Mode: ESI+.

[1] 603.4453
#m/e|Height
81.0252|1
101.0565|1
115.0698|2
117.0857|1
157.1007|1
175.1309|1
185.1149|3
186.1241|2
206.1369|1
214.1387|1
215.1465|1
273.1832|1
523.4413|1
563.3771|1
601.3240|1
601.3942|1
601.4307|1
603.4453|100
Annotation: Ion formula C31H64NaO9+; adduct and structure open. This ion alone may not settle the call. Elutes at 5.5 min.

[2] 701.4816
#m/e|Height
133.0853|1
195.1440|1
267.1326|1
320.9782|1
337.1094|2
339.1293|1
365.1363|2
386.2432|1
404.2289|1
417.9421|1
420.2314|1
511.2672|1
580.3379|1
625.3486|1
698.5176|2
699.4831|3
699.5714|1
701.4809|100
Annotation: Best ion formula, uncertain: C36H70NaO11+. This scan alone may not settle the call. Elutes at 5.5 min.

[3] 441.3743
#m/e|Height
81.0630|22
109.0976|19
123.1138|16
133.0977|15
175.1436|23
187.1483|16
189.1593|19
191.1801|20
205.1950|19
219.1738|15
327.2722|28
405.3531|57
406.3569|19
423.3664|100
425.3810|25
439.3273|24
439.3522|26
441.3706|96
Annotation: Best ion formula, uncertain: C30H49O2+. Elutes at 5.5 min.

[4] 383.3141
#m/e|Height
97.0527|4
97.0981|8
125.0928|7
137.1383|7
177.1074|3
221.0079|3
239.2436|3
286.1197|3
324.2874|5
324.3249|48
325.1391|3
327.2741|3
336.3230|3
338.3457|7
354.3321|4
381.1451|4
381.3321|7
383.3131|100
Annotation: Ion formula C21H44NaO4+; adduct and structure open. This ion alone may not settle the call. Elutes at 5.6 min.

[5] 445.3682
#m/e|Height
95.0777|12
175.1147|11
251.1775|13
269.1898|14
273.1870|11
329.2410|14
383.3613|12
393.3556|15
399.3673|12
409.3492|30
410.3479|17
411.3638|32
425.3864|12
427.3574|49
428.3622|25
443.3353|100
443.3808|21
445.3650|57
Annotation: Best ion formula, uncertain: C29H49O3+. Elutes at 5.6 min.

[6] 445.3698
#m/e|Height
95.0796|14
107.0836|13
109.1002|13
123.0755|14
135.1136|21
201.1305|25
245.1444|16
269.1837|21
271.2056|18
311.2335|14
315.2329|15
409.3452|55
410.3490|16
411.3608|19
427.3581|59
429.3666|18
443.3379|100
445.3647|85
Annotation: Ion formula C29H49O3+; adduct and structure open. This scan alone may not settle the call. Elutes at 5.6 min.

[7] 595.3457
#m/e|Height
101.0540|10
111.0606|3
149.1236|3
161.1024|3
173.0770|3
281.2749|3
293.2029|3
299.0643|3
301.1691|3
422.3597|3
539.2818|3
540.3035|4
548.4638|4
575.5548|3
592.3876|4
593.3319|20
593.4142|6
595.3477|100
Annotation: Best ion formula, uncertain: C30H52NaO10+. This ion alone may not settle the call. Elutes at 5.6 min.

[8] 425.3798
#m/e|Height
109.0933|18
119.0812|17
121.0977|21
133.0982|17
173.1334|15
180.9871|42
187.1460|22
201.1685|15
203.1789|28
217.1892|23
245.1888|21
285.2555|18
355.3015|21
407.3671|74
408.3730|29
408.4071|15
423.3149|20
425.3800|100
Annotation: Best ion formula, uncertain: C30H49O+. Elutes at 5.6 min.

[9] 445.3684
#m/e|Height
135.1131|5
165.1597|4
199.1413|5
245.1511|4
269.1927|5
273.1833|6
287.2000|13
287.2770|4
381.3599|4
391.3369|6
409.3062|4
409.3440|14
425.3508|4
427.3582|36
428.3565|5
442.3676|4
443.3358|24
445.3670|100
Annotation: Best ion formula, uncertain: C29H49O3+. Elutes at 5.7 min.
Assigned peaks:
245.1511 = C16H21O2+
273.1833 = C18H25O2+
287.2000 = C19H27O2+
391.3369 = C29H43+ (loss of 3 H2O)
409.3440 = C29H45O+ (loss of 2 H2O)
427.3582 = C29H47O2+ (loss of H2O)
445.3670 = C29H49O3+ (precursor)

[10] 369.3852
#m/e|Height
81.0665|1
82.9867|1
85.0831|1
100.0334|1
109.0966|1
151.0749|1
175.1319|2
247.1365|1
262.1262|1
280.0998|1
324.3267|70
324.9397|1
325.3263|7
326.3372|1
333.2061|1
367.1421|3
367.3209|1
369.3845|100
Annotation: Tentatively Stearamidopropyl dimethylamine, CCCCCCCCCCCCCCCCCC(=O)NCCCN(C)C or a related isomer (C23H48N2O, [M+H]+). This scan alone may not settle the call. Elutes at 5.8 min.
Chance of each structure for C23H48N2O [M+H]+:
Stearamidopropyl dimethylamine, CCCCCCCCCCCCCCCCCC(=O)NCCCN(C)C (63%)
N-[3-(dimethylamino)propyl]-16-methylheptadecanamide, CC(C)CCCCCCCCCCCCCCC(=O)NCCCN(C)C (5%)
other (32%)
Assigned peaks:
324.3267 = C21H42NO+ (loss of C2H7N)
369.3845 = C23H49N2O+ (precursor)

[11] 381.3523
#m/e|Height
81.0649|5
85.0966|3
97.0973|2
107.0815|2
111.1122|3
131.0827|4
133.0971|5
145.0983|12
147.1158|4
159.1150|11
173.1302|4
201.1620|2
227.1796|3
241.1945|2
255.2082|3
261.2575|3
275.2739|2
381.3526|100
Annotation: Best ion formula, uncertain: C28H45+. This scan alone may not settle the call. Elutes at 5.8 min.

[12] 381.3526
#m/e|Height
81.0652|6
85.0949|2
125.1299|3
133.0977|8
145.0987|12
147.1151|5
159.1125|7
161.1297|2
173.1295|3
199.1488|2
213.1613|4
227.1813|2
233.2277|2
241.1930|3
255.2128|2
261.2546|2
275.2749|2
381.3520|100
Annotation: Best ion formula, uncertain: C28H45+. This scan alone may not settle the call. Elutes at 5.8 min.

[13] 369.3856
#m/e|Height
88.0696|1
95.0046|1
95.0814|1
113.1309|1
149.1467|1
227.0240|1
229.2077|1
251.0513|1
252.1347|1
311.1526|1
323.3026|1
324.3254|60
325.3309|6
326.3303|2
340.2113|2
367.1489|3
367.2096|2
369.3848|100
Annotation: Likely formula C23H48N2O ([M+H]+, ion C23H49N2O+). This scan alone may not settle the call. Elutes at 5.9 min.
Chance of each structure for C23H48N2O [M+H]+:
Stearamidopropyl dimethylamine, CCCCCCCCCCCCCCCCCC(=O)NCCCN(C)C (30%)
N-[3-(dimethylamino)propyl]-16-methylheptadecanamide, CC(C)CCCCCCCCCCCCCCC(=O)NCCCN(C)C (23%)
N-[1-(dimethylamino)propan-2-yl]octadecanamide, CCCCCCCCCCCCCCCCCC(=O)NC(C)CN(C)C (3%)
other (44%)
Assigned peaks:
324.3254 = C21H42NO+ (loss of C2H7N)
369.3848 = C23H49N2O+ (precursor)

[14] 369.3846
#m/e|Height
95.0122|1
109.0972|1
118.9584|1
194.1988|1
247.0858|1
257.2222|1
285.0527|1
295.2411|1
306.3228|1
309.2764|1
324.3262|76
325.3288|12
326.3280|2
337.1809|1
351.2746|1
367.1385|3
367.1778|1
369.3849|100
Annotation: Likely formula C23H48N2O ([M+H]+, ion C23H49N2O+). This scan alone may not settle the call. Elutes at 5.9 min.
Chance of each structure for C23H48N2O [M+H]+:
Stearamidopropyl dimethylamine, CCCCCCCCCCCCCCCCCC(=O)NCCCN(C)C (30%)
N-[3-(dimethylamino)propyl]-16-methylheptadecanamide, CC(C)CCCCCCCCCCCCCCC(=O)NCCCN(C)C (23%)
N-[1-(dimethylamino)propan-2-yl]octadecanamide, CCCCCCCCCCCCCCCCCC(=O)NC(C)CN(C)C (3%)
other (44%)
Assigned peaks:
324.3262 = C21H42NO+ (loss of C2H7N)
369.3849 = C23H49N2O+ (precursor)

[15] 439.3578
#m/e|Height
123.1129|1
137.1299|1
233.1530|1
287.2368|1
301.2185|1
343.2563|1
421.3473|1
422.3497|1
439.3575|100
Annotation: Best ion formula, uncertain: C30H47O2+. Elutes at 5.9 min.
Chance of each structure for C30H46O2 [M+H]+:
Olean-12-ene-3,11-dione, CC1(C)CCC2(C)CCC3(C)C(=CC(=O)C4C5(C)CCC(=O)C(C)(C)C5CCC43C)C2C1 (14%)
CC(C)C1CCC2C1(C)CCC1(C)C3CCC4C(C)(C)C(=O)CCC4(C)C3=CC(=O)C21C (3%)
other (83%)
Assigned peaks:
233.1530 = C15H21O2+
287.2368 = C20H31O+
421.3473 = C30H45O+ (loss of H2O)
439.3575 = C30H47O2+ (precursor)

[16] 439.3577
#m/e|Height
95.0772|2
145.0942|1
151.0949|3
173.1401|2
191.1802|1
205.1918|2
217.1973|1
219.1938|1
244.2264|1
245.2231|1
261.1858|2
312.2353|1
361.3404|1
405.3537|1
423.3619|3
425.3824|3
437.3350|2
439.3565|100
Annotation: Best ion formula, uncertain: C30H47O2+. Elutes at 5.9 min.

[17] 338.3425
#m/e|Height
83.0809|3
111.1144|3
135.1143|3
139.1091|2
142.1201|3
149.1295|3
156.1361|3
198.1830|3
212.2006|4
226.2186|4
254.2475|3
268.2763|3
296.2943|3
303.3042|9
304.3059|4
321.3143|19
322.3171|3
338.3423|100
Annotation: Likely the lipid FA 22:1 amide (C22H43NO, [M+H]+). Elutes at 5.9 min.
Assigned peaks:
156.1361 = C9H18NO+
198.1830 = C12H24NO+
212.2006 = C13H26NO+
254.2475 = C16H32NO+ (loss of C6H12)
296.2943 = C19H38NO+ (loss of C3H6)
303.3042 = C22H39+ (loss of H2O + NH3)
321.3143 = C22H41O+ (loss of NH3)
338.3423 = C22H44NO+ (precursor)

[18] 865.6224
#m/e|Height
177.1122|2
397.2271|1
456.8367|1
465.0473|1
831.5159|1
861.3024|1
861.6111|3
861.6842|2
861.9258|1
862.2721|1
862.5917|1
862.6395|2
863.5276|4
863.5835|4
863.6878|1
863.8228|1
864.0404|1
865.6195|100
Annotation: Best ion formula, uncertain: C44H90NaO14+. This ion alone may not settle the call. Elutes at 6.0 min.

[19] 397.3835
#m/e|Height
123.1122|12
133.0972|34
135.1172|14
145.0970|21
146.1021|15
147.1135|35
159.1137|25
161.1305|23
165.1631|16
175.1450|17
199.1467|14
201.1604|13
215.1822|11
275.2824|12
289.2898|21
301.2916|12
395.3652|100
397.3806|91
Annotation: Best ion formula, uncertain: C29H49+. Elutes at 6.0 min.

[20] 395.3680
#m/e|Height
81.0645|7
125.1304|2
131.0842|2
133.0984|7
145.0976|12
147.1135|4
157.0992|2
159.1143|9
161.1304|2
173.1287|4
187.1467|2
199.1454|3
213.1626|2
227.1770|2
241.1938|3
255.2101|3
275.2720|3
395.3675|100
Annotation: Best ion formula, uncertain: C29H47+. This scan alone may not settle the call. Elutes at 6.0 min.

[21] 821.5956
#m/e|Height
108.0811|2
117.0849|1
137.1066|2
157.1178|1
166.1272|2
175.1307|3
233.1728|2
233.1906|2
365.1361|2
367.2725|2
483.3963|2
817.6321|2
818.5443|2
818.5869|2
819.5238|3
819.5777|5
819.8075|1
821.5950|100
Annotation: Best ion formula, uncertain: C42H86NaO13+. This ion alone may not settle the call. Elutes at 6.0 min.

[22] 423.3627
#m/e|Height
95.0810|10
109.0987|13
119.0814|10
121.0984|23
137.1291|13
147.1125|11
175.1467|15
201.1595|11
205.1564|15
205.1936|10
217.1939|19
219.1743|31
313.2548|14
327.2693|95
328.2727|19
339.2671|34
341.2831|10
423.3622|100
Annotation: Likely formula C30H46O ([M+H]+, ion C30H47O+). Elutes at 6.0 min.
Assigned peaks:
175.1467 = C13H19+
205.1564 = C14H21O+
205.1936 = C15H25+
217.1939 = C16H25+
219.1743 = C15H23O+
327.2693 = C23H35O+ (loss of C7H12)
339.2671 = C24H35O+ (loss of C6H12)
341.2831 = C24H37O+ (loss of C6H10)
423.3622 = C30H47O+ (precursor)

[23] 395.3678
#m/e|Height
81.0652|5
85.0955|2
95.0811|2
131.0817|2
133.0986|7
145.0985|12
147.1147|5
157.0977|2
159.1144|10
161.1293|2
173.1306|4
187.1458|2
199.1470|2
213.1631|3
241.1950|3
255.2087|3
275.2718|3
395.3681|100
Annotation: Best ion formula, uncertain: C29H47+. Elutes at 6.0 min.

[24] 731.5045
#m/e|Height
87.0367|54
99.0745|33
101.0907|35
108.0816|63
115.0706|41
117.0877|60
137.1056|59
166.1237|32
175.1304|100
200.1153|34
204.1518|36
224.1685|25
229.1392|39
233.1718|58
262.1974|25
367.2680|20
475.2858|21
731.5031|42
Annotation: Best ion formula, uncertain: C41H73NaO7P+. This ion alone may not settle the call. Elutes at 6.1 min.

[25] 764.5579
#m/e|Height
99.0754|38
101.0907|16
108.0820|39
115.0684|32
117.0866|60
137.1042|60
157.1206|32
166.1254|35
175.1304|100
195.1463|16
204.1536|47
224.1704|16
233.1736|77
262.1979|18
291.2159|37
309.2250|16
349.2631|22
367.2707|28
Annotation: Tentatively the lipid HexCer 36:2;O3 (C42H79NO9, [M+Na]+). This ion alone may not settle the call. Elutes at 6.2 min.
Assigned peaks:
108.0820 = C7H10N+
157.1206 = C9H17O2+
175.1304 = C9H19O3+
233.1736 = C12H25O4+
262.1979 = C13H28NO4+
291.2159 = C15H31O5+
309.2250 = C15H33O6+

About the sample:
Source: Homo sapiens
Mass spectrometer: maXis
Clinical group: healthy
Material: skin
Data set: DrugMetabolism
